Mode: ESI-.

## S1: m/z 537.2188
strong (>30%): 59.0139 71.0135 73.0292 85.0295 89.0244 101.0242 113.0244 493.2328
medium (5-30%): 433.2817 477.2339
By mass alone: 113.0244 C5H5O3-, 101.0242 C4H5O3-, 89.0244 C3H5O3-, 85.0295 C4H5O2-, 73.0292 C3H5O2-, 71.0135 C3H3O2-, 59.0139 C2H3O2-. Possible markers: 113.0244 (hexuronic acid or hexose fragment), 89.0244 (lactate). No confident formula. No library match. Collision energy 27.5.

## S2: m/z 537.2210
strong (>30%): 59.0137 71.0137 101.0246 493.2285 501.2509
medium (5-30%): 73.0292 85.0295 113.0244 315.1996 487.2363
By mass alone: 113.0244 C5H5O3-, 101.0246 C4H5O3-, 85.0295 C4H5O2-, 73.0292 C3H5O2-, 71.0137 C3H3O2-, 59.0137 C2H3O2-. No confident formula. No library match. Collision energy 27.5.

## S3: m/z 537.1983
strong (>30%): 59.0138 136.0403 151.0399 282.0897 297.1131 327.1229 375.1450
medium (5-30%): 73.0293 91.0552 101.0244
Tentatively COc1cc(C2OCC(C(O)c3ccc(OC4OC(CO)C(O)C(O)C4O)c(OC)c3)C2CO)ccc1O or a related isomer (C26H34O12, [M-H]-). Collision energy 27.5.
Annotated peaks: 59.0138 = C2H3O2- | 73.0293 = C3H5O2- | 91.0552 = C7H7- | 101.0244 = C4H5O3- | 151.0399 = C8H7O3- | 282.0897 = C17H14O4-• | 297.1131 = C18H17O4- | 375.1450 = C20H23O7-
Structure candidates for C26H34O12 [M-H]-, most likely first: 30% COc1cc(C(O)C2COC(c3ccc(OC4OC(CO)C(O)C(O)C4O)c(OC)c3)C2CO)ccc1O | 15% COc1cc(C2OCC(C(O)c3ccc(OC4OC(CO)C(O)C(O)C4O)c(OC)c3)C2CO)ccc1O | 3% olivil 4-O-glucopyranoside, COc1cc(CC2(O)COC(c3ccc(OC4OC(CO)C(O)C(O)C4O)c(OC)c3)C2CO)ccc1O | 52% not listed

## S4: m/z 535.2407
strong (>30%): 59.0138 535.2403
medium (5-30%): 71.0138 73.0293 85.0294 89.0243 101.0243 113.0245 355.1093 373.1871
Likely formula C24H40O13 ([M-H]-, ion C24H39O13-). Collision energy 27.5.
Annotated peaks: 59.0138 = C2H3O2- | 71.0138 = C3H3O2- | 73.0293 = C3H5O2- | 85.0294 = C4H5O2- | 89.0243 = C3H5O3- | 101.0243 = C4H5O3- | 113.0245 = C5H5O3- | 373.1871 = C18H29O8- | 535.2403 = C24H39O13- (precursor)

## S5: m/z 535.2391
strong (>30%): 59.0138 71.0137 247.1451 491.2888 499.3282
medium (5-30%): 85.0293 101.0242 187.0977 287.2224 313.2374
Tentative composition C24H39O13-. Collision energy 27.5.
Annotated peaks: 59.0138 = C2H3O2- | 71.0137 = C3H3O2- | 85.0293 = C4H5O2- | 101.0242 = C4H5O3- | 187.0977 = C9H15O4- | 287.2224 = C16H31O4-

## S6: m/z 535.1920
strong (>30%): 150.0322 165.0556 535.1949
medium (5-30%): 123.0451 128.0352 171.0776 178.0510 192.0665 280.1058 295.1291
By mass alone: 171.0776 C7H11N2O3-, 128.0352 C5H6NO3-, 123.0451 C7H7O2-. No confident formula. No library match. Collision energy 27.5.

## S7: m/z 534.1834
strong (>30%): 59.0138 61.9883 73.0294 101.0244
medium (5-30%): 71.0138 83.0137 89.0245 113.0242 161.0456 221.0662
By mass alone: 113.0242 C5H5O3-, 101.0244 C4H5O3-, 89.0245 C3H5O3-, 83.0137 C4H3O2-, 73.0294 C3H5O2-, 71.0138 C3H3O2-, 59.0138 C2H3O2-. No confident formula. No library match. Collision energy 27.5.

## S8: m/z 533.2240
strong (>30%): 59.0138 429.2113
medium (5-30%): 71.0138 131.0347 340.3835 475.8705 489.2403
Tentative composition C24H37O13-. Collision energy 27.5.
Annotated peaks: 59.0138 = C2H3O2- | 71.0138 = C3H3O2- | 131.0347 = C5H7O4-

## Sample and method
Species named by the depositors: Selaginella moellendorffii
Mass spectrometer: Q Exactive
Dataset: Reference metabolome of Selaginella moellendorffii, several tissues, redundant spectra removed
